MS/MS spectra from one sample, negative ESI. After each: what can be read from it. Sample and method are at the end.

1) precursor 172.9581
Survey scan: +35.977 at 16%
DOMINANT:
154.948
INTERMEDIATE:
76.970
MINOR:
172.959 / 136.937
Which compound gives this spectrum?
Ion formula probably C2H5O5S2-. A better scan would help confirm this. (p = 0.74). Eluted at 1.3 min. CE 77.
Fragment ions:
m/z 76.970 CHO2S- loss of CH4O3S
m/z 136.937 C2HO3S2- loss of 2 H2O
m/z 154.948 C2H3O4S2- loss of H2O
m/z 172.959 C2H5O5S2- (precursor)

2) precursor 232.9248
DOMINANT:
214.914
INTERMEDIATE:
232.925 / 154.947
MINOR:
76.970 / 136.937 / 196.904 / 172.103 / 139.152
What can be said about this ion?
Likely inorganic or metal-containing ion. (p = 0.80). Eluted at 1.4 min. CE 77.

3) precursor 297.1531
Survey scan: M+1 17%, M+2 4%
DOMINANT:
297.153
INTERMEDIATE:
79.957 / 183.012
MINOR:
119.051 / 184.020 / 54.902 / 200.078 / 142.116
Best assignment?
Tentatively 4-decan-3-ylbenzenesulfonic acid, CCCCCCCC(CC)c1ccc(S(=O)(=O)O)cc1 or a related isomer (C16H26O3S, [M-H]-). (p = 0.51). Eluted at 1.5 min. CE 77.
Fragment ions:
m/z 119.051 C8H7O-
m/z 183.012 C8H7O3S-
m/z 184.020 C8H8O3S-•
m/z 297.153 C16H25O3S- (precursor)
Ranked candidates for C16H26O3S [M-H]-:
4-decan-3-ylbenzenesulfonic acid, CCCCCCCC(CC)c1ccc(S(=O)(=O)O)cc1, p=26%
4-decan-5-ylbenzenesulfonic acid, CCCCCC(CCCC)c1ccc(S(=O)(=O)O)cc1, p=13%
C10-LAS, CCCCCCC(CCC)c1ccc(S(=O)(=O)O)cc1, p=10%
4-decan-2-ylbenzenesulfonic acid, CCCCCCCCC(C)c1ccc(S(=O)(=O)O)cc1, p=9%
something else, p=42%

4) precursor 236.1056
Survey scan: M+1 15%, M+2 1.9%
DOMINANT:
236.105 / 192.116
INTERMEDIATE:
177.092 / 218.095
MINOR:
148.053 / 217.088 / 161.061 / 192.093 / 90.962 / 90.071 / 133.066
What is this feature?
Mass differences fit H2O to 218.095, CO2 to 192.116. Candidate ion formulas, none certain: C9H19NO4P- (84% of fragment height). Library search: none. Eluted at 1.4 min. CE 77.

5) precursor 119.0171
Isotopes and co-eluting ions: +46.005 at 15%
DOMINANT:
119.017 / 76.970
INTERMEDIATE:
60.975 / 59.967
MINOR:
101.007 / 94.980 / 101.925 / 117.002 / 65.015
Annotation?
Ion formula probably C4H7O2S-. (p = 0.51). Eluted at 1.4 min. CE 77.
Fragment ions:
m/z 60.975 CHOS- loss of C3H6O
m/z 76.970 CHO2S- loss of C3H6
m/z 101.007 C4H5OS- loss of H2O
m/z 119.017 C4H7O2S- (precursor)

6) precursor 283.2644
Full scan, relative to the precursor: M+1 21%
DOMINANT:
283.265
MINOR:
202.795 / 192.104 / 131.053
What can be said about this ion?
Ion formula probably C18H35O2-. Eluted at 1.4 min. CE 77.

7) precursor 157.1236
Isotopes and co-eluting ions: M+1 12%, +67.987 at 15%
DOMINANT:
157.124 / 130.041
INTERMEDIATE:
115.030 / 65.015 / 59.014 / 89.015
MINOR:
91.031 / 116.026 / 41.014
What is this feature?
Ion C9H17O2-, likely [M-H]- of C9H18O2; structure open. Eluted at 1.4 min. CE 77.

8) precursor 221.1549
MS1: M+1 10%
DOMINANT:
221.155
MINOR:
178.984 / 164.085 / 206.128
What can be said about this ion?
Composition C14H21O2-; not identified further. May be an in-source fragment. Eluted at 1.4 min. CE 77.

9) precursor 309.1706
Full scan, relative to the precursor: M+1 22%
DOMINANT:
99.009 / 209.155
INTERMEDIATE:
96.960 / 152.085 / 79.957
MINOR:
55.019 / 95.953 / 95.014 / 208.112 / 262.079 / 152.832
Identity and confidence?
No confident formula. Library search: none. Eluted at 1.4 min. CE 77.

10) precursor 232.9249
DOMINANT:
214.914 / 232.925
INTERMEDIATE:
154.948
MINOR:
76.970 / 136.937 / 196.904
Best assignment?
Likely inorganic or metal-containing ion. (p = 0.80). Eluted at 1.3 min. CE 77.

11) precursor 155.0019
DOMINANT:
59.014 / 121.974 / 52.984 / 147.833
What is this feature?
Ion formula probably C3H7O5S-. A better scan would help confirm this. Eluted at 1.5 min. CE 77.

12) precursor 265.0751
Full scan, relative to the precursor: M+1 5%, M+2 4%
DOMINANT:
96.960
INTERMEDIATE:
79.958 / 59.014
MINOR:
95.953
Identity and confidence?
Ion formula probably C10H17O6S-. (p = 0.72). Eluted at 1.3 min. CE 77.
Fragment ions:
m/z 59.014 C2H3O2-
m/z 96.960 HO4S-

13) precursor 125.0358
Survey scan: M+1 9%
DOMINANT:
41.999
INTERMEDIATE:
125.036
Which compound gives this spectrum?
Ion C5H5N2O2-, likely [M-H]- of C5H6N2O2; structure open. (p = 0.71). Eluted at 1.4 min. CE 77.
Fragment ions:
m/z 41.999 CNO- loss of C4H5NO
m/z 125.036 C5H5N2O2- (precursor)
Ranked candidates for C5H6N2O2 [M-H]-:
Thymine, Cc1cnc(O)nc1O, p=48%
6-methyl-1H-pyrimidine-2,4-dione, Cc1cc(=O)[nH]c(=O)[nH]1, p=5%
2-methylimidazole-2-carboxylic acid, CC1(C(=O)O)N=CC=N1, p=4%
something else, p=43%

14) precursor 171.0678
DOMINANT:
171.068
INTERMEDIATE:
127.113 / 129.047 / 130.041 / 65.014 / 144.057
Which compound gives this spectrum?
Ion C9H7N4-, likely [M-H]- of C9H8N4; structure open. (p = 0.87) The spectrum may be mixed. Eluted at 1.4 min. CE 77.
Fragment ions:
m/z 65.014 C3HN2-
m/z 129.047 C8H5N2- loss of CH2N2
m/z 130.041 C7H4N3- loss of C2H3N
m/z 144.057 C8H6N3- loss of HCN
m/z 171.068 C9H7N4- (precursor)
Ranked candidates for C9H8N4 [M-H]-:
3-amino-5-methylcyclopent-2-ene-1,1,2-tricarbonitrile, CC1CC(N)=C(C#N)C1(C#N)C#N, p=26%
6-methyl-1,2-dihydroimidazo[4,5-f]indazole, Cc1nc2cc3c[nH][nH]c3cc2n1, p=7%
[3-(cyanoamino)-2-methylphenyl]cyanamide, Cc1c(NC#N)cccc1NC#N, p=5%
2,3-dimethyl-5H-pyrrolo[2,3-b]pyrazine-7-carbonitrile, Cc1nc2[nH]cc(C#N)c2nc1C, p=4%
something else, p=58%

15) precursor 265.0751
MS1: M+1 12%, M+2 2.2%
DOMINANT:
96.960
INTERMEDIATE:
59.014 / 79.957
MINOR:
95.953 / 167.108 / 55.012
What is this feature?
Ion formula probably C10H17O6S-. (p = 0.72). Eluted at 1.5 min. CE 77.
Fragment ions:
m/z 59.014 C2H3O2-
m/z 96.960 HO4S-

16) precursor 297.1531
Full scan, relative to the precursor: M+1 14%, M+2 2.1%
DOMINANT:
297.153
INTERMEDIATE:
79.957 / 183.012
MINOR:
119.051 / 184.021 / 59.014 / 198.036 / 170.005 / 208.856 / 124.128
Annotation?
Tentatively 4-decan-3-ylbenzenesulfonic acid, CCCCCCCC(CC)c1ccc(S(=O)(=O)O)cc1 or a related isomer (C16H26O3S, [M-H]-). Likely class: Benzene and substituted derivatives. (p = 0.51). Eluted at 1.4 min. CE 77.
Fragment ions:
m/z 59.014 C2H3O2-
m/z 119.051 C8H7O-
m/z 183.012 C8H7O3S-
m/z 184.021 C8H8O3S-•
m/z 297.153 C16H25O3S- (precursor)
Ranked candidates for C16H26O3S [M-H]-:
4-decan-3-ylbenzenesulfonic acid, CCCCCCCC(CC)c1ccc(S(=O)(=O)O)cc1, p=26%
4-decan-5-ylbenzenesulfonic acid, CCCCCC(CCCC)c1ccc(S(=O)(=O)O)cc1, p=13%
C10-LAS, CCCCCCC(CCC)c1ccc(S(=O)(=O)O)cc1, p=10%
4-decan-2-ylbenzenesulfonic acid, CCCCCCCCC(C)c1ccc(S(=O)(=O)O)cc1, p=9%
something else, p=42%

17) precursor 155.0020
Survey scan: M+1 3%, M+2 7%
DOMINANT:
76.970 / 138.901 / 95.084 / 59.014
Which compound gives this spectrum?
Ion formula probably C3H7O5S-. (p = 0.90). Eluted at 1.4 min. CE 77.
Fragment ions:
m/z 59.014 C2H3O2- loss of CH4O3S
m/z 76.970 CHO2S- loss of C2H6O3
Ranked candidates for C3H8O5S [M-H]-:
methyl 2,2-dihydroxyethanesulfonate, COS(=O)(=O)CC(O)O, p=8%
2-hydroxypropan-2-yl hydrogen sulfate, CC(C)(O)OS(=O)(=O)O, p=4%
something else, p=88%

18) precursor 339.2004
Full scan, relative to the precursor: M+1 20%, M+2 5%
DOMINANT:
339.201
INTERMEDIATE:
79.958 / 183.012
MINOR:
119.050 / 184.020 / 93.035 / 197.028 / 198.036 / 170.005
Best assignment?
Probably not a sample metabolite as such: calcium adduct ion, CaC13H35N2O3S-. (p = 0.50). Eluted at 1.4 min. CE 77.

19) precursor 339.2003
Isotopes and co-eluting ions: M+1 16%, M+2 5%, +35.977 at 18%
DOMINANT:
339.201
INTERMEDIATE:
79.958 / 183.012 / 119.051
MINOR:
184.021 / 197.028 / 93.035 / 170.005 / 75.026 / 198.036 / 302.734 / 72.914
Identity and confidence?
Probably not a sample metabolite as such: calcium adduct ion, CaC13H35N2O3S-. (p = 0.50). Eluted at 1.5 min. CE 77.

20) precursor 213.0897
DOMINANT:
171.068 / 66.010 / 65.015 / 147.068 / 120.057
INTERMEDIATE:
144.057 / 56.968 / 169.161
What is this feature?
Ion C10H9N6-, likely [M-H]- of C10H10N6; structure open. (p = 0.89) The spectrum may be mixed. Eluted at 1.4 min. CE 77.
Fragment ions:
m/z 65.015 C3HN2-
m/z 120.057 C6H6N3- loss of C4H3N3
m/z 144.057 C8H6N3- loss of C2H3N3
m/z 147.068 C7H7N4- loss of C3H2N2
m/z 171.068 C9H7N4- loss of CH2N2

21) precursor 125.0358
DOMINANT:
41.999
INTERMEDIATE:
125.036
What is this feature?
Ion C5H5N2O2-, likely [M-H]- of C5H6N2O2; structure open. (p = 0.71). Eluted at 1.4 min. CE 77.
Fragment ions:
m/z 41.999 CNO- loss of C4H5NO
m/z 125.036 C5H5N2O2- (precursor)
Ranked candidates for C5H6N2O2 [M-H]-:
Thymine, Cc1cnc(O)nc1O, p=48%
6-methyl-1H-pyrimidine-2,4-dione, Cc1cc(=O)[nH]c(=O)[nH]1, p=6%
2-methylimidazole-2-carboxylic acid, CC1(C(=O)O)N=CC=N1, p=4%
something else, p=42%

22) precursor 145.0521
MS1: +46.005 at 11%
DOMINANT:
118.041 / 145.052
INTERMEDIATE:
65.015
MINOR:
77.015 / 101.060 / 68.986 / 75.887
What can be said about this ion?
Ion C7H5N4-, likely [M-H]- of C7H6N4; structure open. A better scan would help confirm this. (p = 0.92). Eluted at 1.3 min. CE 77.
Fragment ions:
m/z 65.015 C3HN2- loss of C4H4N2
m/z 77.015 C4HN2- loss of C3H4N2
m/z 118.041 C6H4N3- loss of HCN
m/z 145.052 C7H5N4- (precursor)

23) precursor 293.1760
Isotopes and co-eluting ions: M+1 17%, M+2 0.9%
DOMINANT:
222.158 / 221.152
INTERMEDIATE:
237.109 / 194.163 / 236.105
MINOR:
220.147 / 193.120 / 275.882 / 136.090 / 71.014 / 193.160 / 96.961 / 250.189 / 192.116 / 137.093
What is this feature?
Ion formula probably C17H25O4-. Much of the strong signal is not assigned to this ion. Eluted at 1.4 min. CE 77.

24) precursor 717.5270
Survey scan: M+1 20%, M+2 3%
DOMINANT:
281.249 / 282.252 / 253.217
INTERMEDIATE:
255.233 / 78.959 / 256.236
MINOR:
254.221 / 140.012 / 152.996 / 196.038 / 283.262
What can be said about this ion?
Likely the lipid PE 34:1 (C39H76NO8P, [M-H]-). The selected precursor is its M+1 isotope peak. (p = 0.79). Eluted at 1.4 min. CE 77.

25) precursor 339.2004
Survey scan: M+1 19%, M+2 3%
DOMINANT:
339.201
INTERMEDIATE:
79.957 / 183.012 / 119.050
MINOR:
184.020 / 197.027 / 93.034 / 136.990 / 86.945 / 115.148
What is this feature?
Probably not a sample metabolite as such: calcium adduct ion, CaC13H35N2O3S-. (p = 0.50). Eluted at 1.4 min. CE 77.

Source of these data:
Source: Escherichia coli
Acquired on: Thermo Orbitrap Exploris 240
Sample: strain: clinical isolate; material: bacterial cell pellet; treatment: untreated growth control; time: 0 h
Dataset: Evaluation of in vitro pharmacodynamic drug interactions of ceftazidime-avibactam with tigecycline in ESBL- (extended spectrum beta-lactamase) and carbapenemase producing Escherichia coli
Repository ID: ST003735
